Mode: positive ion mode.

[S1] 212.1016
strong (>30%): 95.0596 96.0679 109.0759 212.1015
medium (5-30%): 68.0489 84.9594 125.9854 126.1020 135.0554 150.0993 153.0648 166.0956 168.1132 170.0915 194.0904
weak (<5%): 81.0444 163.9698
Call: [M+H]+ of C9H13N3O3, probably N-Acetyl-3-methylhistidine, CC(=O)NC(Cc1cncn1C)C(=O)O. Likely class: Carboxylic acids and derivatives. Confidence 0.76. RT 24 s.
Candidates for C9H13N3O3 [M+H]+, with the chance of each: N-Acetyl-3-methylhistidine, CC(=O)NC(Cc1cncn1C)C(=O)O, p=0.76 | N-Acetyl-1-methyl-histidine, CC(=O)NC(Cc1cn(C)cn1)C(=O)O, p=0.03 | something else, p=0.21
Peak assignments: 212.1015 = C9H14N3O3+ precursor | 170.0915 = C7H12N3O2+ (loss of C2H2O) | 168.1132 = C8H14N3O+ (loss of CO2) | 153.0648 = C7H9N2O2+ from *C(Cc1cncn1C)C(=O)O | 135.0554 = C7H7N2O+ (loss of C2H7NO2) | 126.1020 = C6H12N3+ (loss of C3H2O3) | 109.0759 = C6H9N2+ (loss of C3H5NO3) | 95.0596 = C5H7N2+ from *Cc1cncn1C | 81.0444 = C4H5N2+ from *c1cncn1C | 68.0489 = C4H6N+ (loss of C5H8N2O3)

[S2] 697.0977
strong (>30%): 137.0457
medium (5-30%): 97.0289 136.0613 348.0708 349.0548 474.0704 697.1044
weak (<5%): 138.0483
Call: Ion formula C20H27N8O16P2+; adduct and structure open. A better scan would help confirm this. Confidence 0.97. RT 55 s.
Candidates for C10H13N4O8P [2M+H]+, with the chance of each: Inosine-5'-monophosphate, O=c1nc[nH]c2c1ncn2C1OC(COP(=O)(O)O)C(O)C1O, p=0.30 | something else, p=0.70
Peak assignments: 697.1044 = C20H27N8O16P2+ precursor | 137.0457 = C5H5N4O+ | 136.0613 = C5H6N5+ | 97.0289 = C5H5O2+

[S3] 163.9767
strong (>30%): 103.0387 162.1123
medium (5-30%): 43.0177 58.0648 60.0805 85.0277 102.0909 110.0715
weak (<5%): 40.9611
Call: Not annotated. RT 45 s.

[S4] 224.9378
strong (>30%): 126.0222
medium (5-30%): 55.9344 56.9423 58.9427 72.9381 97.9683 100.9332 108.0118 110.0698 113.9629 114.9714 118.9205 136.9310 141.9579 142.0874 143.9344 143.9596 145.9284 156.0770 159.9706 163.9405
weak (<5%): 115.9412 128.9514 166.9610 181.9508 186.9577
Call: Likely inorganic or metal-containing ion. Confidence 0.65. RT 68 s.

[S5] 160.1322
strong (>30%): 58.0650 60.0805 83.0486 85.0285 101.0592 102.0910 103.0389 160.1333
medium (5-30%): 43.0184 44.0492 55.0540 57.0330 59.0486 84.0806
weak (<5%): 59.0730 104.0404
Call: Ion formula C8H18NO2+; adduct and structure open. Likely class: Organonitrogen compounds. Confidence 1.00. RT 33 s.
Peak assignments: 160.1333 = C8H18NO2+ precursor | 102.0910 = C5H12NO+ (loss of C3H6O) | 101.0592 = C5H9O2+ (loss of C3H9N) | 85.0285 = C4H5O2+ (loss of C4H13N) | 84.0806 = C5H10N+ (loss of C3H8O2) | 83.0486 = C5H7O+ (loss of C3H11NO) | 60.0805 = C3H10N+ (loss of C5H8O2) | 59.0486 = C3H7O+ (loss of C5H11NO) | 58.0650 = C3H8N+ (loss of C5H10O2) | 57.0330 = C3H5O+ (loss of C5H13NO) | 55.0540 = C4H7+ (loss of C4H11NO2) | 44.0492 = C2H6N+ (loss of C6H12O2) | 43.0184 = C2H3O+ (loss of C6H15NO)

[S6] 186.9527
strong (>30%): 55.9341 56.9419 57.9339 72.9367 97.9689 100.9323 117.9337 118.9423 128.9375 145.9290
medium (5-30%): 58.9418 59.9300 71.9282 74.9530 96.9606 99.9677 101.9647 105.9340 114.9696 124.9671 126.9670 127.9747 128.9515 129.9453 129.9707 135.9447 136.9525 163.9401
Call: Likely inorganic or metal-containing ion. Confidence 0.80. RT 4 s.

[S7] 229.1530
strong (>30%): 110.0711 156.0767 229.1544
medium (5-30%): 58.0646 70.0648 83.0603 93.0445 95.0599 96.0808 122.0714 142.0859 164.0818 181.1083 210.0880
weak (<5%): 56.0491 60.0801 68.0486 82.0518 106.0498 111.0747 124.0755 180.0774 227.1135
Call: Ion formula C11H21N2O3+; adduct and structure open. Likely class: Carboxylic acids and derivatives. A better scan would help confirm this. Confidence 0.95. RT 44 s.
Candidates for C11H20N2O3 [M]+, with the chance of each: Tmap, CC(C(=O)N1CCCC1C(=O)[O-])[N+](C)(C)C, p=0.30 | something else, p=0.70
Peak assignments: 229.1544 = C11H21N2O3+ precursor | 181.1083 = C10H15NO2+• | 164.0818 = C10H12O2+• | 142.0859 = C7H12NO2+ (loss of C4H9NO) | 122.0714 = C8H10O+• | 106.0498 = C3H8NO3+ (loss of C8H13N) | 96.0808 = C6H10N+ (loss of C5H11NO3) | 95.0599 = C5H7N2+ (loss of C6H14O3) | 93.0445 = C5H5N2+ (loss of C6H16O3) | 83.0603 = C4H7N2+ (loss of C7H14O3) | 70.0648 = C4H8N+ (loss of C7H13NO3) | 68.0486 = C4H6N+ (loss of C7H15NO3) | 60.0801 = C3H10N+ (loss of C8H11NO3) | 58.0646 = C3H8N+ (loss of C8H13NO3) | 56.0491 = C3H6N+ (loss of C8H15NO3)

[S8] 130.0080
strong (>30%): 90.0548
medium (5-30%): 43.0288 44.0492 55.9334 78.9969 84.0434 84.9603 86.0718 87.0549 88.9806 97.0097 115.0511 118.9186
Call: Unassigned. RT 105 s.

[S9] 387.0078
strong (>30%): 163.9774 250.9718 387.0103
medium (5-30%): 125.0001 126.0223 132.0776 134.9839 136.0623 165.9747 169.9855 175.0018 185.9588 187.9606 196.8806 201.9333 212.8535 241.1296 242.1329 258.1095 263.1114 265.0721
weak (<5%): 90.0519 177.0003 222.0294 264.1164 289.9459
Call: Tentative formulas, best first: C10H13KN4O8P+ (66% of fragment height). The first would be C10H13N4O8P as [M+K]+. RT 36 s.

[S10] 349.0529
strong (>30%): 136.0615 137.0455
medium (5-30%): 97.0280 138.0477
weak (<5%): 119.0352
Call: Tentatively Inosine-5'-monophosphate, O=c1nc[nH]c2c1ncn2C1OC(COP(=O)(O)O)C(O)C1O (C10H13N4O8P, [M+H]+). Likely class: Purine nucleotides. Confidence 0.67. RT 44 s.
Candidates for C10H13N4O8P [M+H]+, with the chance of each: Inosine-5'-monophosphate, O=c1nc[nH]c2c1ncn2C1OC(COP(=O)(O)O)C(O)C1O, p=0.67 | something else, p=0.33
Peak assignments: 137.0455 = C5H5N4O+ | 119.0352 = C5H3N4+ | 97.0280 = C5H5O2+

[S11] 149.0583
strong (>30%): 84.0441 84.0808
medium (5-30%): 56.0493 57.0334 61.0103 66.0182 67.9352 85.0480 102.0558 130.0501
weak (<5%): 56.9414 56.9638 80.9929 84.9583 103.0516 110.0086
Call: No confident match or formula. RT 80 s.

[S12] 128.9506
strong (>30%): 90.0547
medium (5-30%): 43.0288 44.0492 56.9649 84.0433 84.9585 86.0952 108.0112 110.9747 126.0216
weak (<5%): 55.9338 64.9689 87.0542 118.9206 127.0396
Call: Unassigned. RT 83 s.

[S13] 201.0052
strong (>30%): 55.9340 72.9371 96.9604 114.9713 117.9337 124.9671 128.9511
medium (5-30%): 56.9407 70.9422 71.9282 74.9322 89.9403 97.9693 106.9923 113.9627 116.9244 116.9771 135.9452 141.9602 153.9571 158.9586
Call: Likely inorganic or metal-containing ion. Confidence 0.80. RT 115 s.

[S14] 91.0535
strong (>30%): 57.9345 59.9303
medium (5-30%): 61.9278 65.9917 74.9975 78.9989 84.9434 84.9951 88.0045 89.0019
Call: Best ion formula, uncertain: C7H7+. Possibly formed in the source. Much of the strong signal is not assigned to this ion. RT 520 s.

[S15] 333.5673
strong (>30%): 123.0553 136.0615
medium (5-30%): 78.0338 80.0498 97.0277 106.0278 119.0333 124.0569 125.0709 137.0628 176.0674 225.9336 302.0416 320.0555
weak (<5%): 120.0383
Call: Unassigned. RT 78 s.

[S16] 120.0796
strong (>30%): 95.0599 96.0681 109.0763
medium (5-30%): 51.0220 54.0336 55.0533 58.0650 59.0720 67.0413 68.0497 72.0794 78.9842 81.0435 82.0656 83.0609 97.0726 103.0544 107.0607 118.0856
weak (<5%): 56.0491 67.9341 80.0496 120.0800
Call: Ion formula C8H10N+; adduct and structure open. Possibly formed in the source. Much of the strong signal is not assigned to this ion. RT 75 s.

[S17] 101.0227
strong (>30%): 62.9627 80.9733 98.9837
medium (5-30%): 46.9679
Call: Best ion formula, uncertain: C4H5O3+. Much of the strong signal is not assigned to this ion. RT 65 s.

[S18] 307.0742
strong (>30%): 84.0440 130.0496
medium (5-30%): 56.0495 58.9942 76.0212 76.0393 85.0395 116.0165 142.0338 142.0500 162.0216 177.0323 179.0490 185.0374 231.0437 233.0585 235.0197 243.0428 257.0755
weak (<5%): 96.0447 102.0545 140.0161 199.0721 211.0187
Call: Unknown. RT 72 s.

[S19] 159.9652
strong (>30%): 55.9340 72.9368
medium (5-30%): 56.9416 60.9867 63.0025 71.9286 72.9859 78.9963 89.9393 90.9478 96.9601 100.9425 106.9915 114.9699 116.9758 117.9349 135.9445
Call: Likely inorganic or metal-containing ion. Confidence 0.80. RT 138 s.

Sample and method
Source: Mus musculus
Acquired on: impact II
Method: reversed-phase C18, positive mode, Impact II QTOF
Dataset: Analysis of dietary 13C6 isotope tracing through untargeted metabolomics - Reversephasepositive part
Keywords: Kidney
